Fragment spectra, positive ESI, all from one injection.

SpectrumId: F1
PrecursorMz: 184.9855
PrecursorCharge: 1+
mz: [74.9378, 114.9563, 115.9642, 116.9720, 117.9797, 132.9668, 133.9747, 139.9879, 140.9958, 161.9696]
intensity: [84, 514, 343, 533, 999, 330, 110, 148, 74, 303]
Reads as inorganic or metal-containing ion. Confidence 0.80. Elutes at 6.1 min.

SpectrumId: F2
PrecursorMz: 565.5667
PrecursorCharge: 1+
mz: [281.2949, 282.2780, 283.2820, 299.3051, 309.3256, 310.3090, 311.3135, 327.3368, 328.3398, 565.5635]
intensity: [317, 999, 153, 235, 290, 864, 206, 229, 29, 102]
assignment: ["C18H37N2+", "C18H36NO+", null, "C18H39N2O+", "C20H41N2+", "C20H40NO+", null, "C20H43N2O+", null, "precursor"]
[M+H]+ of C36H72N2O2; probably N-[2-(hexadecanoylamino)ethyl]octadecanamide, CCCCCCCCCCCCCCCCCC(=O)NCCNC(=O)CCCCCCCCCCCCCCC or a near isomer. Likely class: Fatty Acyls. Confidence 0.73. Elutes at 6.1 min.
Candidates for C36H72N2O2 [M+H]+, with the chance of each: N-[2-(hexadecanoylamino)ethyl]octadecanamide, CCCCCCCCCCCCCCCCCC(=O)NCCNC(=O)CCCCCCCCCCCCCCC 0.73 | none of these 0.27

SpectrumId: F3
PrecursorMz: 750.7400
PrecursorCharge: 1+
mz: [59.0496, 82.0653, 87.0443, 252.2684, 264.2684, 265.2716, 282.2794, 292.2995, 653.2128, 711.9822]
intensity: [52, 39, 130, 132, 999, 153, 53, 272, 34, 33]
Fragments with one fitting formula: 87.0443 C4H7O2+, 59.0496 C3H7O+. Elutes at 6.2 min.

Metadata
Instrument: Q Exactive
Study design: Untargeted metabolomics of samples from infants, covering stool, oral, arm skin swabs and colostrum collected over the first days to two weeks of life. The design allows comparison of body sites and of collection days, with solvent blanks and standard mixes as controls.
Run type: blank
Method: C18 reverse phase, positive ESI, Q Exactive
